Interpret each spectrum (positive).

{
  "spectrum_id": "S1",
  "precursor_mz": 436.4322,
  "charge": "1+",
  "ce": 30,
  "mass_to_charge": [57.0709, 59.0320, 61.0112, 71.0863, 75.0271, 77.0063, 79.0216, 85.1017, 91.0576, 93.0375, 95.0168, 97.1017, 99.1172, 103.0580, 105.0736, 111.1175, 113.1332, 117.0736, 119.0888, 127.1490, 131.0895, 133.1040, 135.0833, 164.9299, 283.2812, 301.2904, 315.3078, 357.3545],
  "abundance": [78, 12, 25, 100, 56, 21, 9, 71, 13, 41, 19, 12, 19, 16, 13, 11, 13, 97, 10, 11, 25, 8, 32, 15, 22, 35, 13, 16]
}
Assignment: Low-mass fragments fit 113.1332 C8H17+, 99.1172 C7H15+, 97.1017 C7H13+, 85.1017 C6H13+, 71.0863 C5H11+. Elutes at 83 s.

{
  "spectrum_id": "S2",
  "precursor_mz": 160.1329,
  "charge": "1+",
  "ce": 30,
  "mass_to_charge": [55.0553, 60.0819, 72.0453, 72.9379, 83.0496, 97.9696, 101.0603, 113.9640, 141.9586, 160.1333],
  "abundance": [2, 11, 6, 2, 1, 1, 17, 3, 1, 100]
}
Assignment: Mass differences fit C3H9N to 101.0603. The ion is C8H18NO2+. This scan alone may not settle the call. (p = 0.98). Elutes at 87 s.

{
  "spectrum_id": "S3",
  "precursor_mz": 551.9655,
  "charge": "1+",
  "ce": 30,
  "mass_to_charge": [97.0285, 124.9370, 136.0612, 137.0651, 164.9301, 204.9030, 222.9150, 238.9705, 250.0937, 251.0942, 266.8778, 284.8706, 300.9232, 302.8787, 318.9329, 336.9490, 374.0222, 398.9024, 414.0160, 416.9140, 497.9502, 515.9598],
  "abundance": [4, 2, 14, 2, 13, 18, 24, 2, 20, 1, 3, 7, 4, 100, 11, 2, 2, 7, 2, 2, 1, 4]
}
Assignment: Likely inorganic or metal-containing ion. (p = 0.80). Elutes at 84 s.

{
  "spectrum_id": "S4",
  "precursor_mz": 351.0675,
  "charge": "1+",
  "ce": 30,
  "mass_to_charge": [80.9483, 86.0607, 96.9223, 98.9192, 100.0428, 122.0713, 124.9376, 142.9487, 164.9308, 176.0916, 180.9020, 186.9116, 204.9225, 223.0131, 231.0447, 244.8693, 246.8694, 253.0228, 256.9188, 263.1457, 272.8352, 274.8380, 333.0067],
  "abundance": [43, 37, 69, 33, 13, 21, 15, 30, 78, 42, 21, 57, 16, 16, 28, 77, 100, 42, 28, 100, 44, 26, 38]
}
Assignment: The ion is C11H20KO10+. Another ion of the same compound would help confirm this. Some main peaks are unassigned, so the spectrum may be mixed. Elutes at 83 s.

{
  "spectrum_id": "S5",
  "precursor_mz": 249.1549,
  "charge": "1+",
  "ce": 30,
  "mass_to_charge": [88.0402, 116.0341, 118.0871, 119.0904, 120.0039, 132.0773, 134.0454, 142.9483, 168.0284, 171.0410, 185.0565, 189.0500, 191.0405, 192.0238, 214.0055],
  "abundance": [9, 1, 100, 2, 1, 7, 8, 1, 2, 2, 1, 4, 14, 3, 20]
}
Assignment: Low-mass fragments fit 118.0871 C5H12NO2+, 88.0402 C3H6NO2+. Tentative formulas, best first: C9H21N4O4+ (53% of fragment height). Top candidate: [M+H]+ of C9H20N4O4. Elutes at 77 s.

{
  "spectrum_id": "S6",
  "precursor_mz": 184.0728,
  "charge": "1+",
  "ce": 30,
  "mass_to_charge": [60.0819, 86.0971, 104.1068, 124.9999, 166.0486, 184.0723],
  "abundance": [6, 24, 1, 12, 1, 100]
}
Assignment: Mass differences fit C3H9N to 124.9999, H3PO4 to 86.0971. Tentative formulas, best first: C5H15NO4P+ (74% of fragment height). Assuming C5H15NO4P+: main product ions: 124.9999 C2H6O4P+, 86.0971 C5H12N+, 60.0819 C3H10N+. Elutes at 81 s.

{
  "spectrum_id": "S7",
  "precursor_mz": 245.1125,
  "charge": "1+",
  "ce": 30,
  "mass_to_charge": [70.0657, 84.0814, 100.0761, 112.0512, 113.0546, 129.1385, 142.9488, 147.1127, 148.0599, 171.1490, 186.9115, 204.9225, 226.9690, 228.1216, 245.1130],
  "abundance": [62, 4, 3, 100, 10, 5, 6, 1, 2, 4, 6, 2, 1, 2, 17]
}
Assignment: Fragments: 129.1385 C7H17N2+, 70.0657 C4H8N+. The ion is C10H17N2O5+. Elutes at 89 s.

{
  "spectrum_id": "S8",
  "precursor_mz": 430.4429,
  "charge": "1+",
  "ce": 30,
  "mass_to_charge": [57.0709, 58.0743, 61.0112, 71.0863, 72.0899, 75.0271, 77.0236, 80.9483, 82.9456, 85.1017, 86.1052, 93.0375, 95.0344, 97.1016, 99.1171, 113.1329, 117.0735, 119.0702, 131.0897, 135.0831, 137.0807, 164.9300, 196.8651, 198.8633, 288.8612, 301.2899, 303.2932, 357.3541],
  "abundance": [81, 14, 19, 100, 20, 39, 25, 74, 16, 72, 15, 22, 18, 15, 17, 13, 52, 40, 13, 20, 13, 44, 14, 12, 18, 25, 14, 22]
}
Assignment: Low-mass fragments fit 119.0702 C5H11O3+, 99.1171 C7H15+, 85.1017 C6H13+, 77.0236 C2H5O3+, 71.0863 C5H11+. Elutes at 79 s.

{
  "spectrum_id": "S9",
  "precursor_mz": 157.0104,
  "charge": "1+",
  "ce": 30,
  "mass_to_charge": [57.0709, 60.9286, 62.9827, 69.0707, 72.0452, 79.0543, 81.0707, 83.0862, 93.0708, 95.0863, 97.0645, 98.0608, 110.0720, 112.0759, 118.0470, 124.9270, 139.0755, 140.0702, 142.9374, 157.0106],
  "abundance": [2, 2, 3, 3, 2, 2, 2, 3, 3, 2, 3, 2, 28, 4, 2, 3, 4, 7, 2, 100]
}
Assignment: No confident match or formula. Elutes at 85 s.

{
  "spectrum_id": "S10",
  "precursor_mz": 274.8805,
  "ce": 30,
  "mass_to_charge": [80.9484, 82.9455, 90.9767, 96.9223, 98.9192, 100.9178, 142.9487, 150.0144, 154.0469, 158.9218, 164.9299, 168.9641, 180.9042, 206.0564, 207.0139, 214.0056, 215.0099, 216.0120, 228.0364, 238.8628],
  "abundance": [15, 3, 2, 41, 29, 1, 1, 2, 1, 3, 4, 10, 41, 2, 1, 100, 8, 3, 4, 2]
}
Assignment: Likely inorganic or metal-containing ion. (p = 0.65). Elutes at 73 s.

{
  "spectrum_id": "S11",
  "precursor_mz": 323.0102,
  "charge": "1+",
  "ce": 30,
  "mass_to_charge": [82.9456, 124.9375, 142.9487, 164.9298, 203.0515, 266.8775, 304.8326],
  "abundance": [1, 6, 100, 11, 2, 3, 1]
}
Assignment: Likely inorganic or metal-containing ion. (p = 0.80). Elutes at 74 s.

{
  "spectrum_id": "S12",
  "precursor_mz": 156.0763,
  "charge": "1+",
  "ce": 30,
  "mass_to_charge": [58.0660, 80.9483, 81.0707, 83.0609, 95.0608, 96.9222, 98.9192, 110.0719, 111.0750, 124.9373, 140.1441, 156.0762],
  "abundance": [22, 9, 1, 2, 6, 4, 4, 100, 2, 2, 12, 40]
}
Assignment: Mass differences fit CH2O2 to 110.0719. Main product ions: 110.0719 C5H8N3+, 58.0660 C3H8N+. Likely histidine, NC(Cc1c[nH]cn1)C(=O)O (C6H9N3O2, [M+H]+). (p = 0.71). Elutes at 73 s.
Possible structures for C6H9N3O2 [M+H]+ (probability): 0.71 histidine, NC(Cc1c[nH]cn1)C(=O)O; 0.04 2-(2-amino-1H-imidazol-5-yl)propanoic acid, CC(C(=O)O)c1cnc(N)[nH]1; 0.25 other

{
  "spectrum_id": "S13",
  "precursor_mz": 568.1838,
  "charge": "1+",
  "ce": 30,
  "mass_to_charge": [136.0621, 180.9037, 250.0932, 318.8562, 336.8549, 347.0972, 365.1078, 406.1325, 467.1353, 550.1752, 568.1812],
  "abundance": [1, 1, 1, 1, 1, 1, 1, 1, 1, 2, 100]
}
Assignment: Mass differences fit H2O to 550.1752, C6H10O5 to 406.1325, C8H13NO5 to 365.1078. Low-mass fragments fit 136.0621 C5H6N5+. Elutes at 84 s.

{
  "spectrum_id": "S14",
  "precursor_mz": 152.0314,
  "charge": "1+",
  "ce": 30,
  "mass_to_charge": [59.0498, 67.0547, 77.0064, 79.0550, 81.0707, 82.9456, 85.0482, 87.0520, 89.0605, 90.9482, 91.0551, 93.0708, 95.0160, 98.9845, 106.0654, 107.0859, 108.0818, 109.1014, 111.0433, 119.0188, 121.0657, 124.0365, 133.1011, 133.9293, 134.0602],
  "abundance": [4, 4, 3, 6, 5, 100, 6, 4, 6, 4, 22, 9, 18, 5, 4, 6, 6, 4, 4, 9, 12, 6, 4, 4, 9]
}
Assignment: The ion is C5H7NNaO3+. Another ion of the same compound would help confirm this. Some main peaks are unassigned, so the spectrum may be mixed. Elutes at 73 s.

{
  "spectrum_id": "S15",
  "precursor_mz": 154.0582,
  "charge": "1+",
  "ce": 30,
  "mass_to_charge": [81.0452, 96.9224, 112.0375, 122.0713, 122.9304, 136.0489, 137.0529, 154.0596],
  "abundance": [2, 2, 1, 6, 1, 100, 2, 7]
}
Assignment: Mass differences fit H2O to 136.0489. Likely Creatine, CN(CC(=O)O)C(=N)N (C4H9N3O2, [M+Na]+). (p = 0.78). Elutes at 76 s.
Possible structures for C4H9N3O2 [M+Na]+ (probability): 0.78 Creatine, CN(CC(=O)O)C(=N)N; 0.05 2-carbamimidamidopropanoic acid, CC(NC(=N)N)C(=O)O; 0.17 other

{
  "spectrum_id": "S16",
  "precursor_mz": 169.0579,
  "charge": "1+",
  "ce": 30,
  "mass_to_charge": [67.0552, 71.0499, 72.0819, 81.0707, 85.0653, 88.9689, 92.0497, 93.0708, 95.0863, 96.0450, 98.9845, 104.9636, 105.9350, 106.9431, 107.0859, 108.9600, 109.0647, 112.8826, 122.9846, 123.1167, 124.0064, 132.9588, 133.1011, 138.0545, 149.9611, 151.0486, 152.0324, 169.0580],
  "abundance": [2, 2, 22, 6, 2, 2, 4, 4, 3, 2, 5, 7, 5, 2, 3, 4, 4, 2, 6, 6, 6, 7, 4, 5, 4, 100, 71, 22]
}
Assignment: Mass differences fit NH3 to 152.0324, H2O to 151.0486. Likely Glutamine, NC(=O)CCC(N)C(=O)O (C5H10N2O3, [M+Na]+). This scan alone may not settle the call. (p = 0.87). Elutes at 80 s.
Possible structures for C5H10N2O3 [M+Na]+ (probability): 0.87 Glutamine, NC(=O)CCC(N)C(=O)O; 0.13 other

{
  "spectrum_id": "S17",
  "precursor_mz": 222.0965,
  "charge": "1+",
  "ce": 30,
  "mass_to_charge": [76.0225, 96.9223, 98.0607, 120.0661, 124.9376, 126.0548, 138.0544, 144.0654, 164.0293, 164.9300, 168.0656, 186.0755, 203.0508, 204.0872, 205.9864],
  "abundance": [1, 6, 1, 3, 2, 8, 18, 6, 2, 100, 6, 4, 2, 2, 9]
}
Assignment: Fragments: 144.0654 C6H10NO3+, 126.0548 C6H8NO2+. The ion is C8H16NO6+. Some main peaks are unassigned, so the spectrum may be mixed. The spectrum may be mixed. Elutes at 81 s.

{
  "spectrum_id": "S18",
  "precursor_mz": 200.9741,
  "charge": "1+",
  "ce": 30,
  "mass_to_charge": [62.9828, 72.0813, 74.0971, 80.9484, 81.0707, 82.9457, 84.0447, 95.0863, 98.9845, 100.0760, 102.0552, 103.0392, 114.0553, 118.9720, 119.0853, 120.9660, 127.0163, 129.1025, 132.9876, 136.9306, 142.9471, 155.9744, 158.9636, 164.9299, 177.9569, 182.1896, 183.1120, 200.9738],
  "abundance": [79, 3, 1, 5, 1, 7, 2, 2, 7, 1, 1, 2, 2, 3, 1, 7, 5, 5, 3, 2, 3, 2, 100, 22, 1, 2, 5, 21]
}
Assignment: Likely inorganic or metal-containing ion. (p = 0.80). Elutes at 89 s.

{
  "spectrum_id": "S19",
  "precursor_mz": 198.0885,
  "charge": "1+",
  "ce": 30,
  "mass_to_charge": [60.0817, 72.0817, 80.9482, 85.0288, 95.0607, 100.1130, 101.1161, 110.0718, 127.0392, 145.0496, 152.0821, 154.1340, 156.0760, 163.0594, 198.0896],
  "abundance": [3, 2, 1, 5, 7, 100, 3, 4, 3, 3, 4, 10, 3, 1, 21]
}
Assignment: Mass differences fit H3PO4 to 100.1130. Best ion formula, uncertain: C6H17NO4P+. (p = 0.66). Elutes at 85 s.

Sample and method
Organism: Homo sapiens
Instrument: Agilent 6545 QTOF
This injection: genotype: KDM2B knockdown (shKDM2B); material: breast cancer cells; strain: MDA-MB-231; extract: 80% methanol; chromatography: Reversed phase; Agilent InfityLab Poroshell 120 SB-C18 (100 x 2.1mm, 2.7um)
Data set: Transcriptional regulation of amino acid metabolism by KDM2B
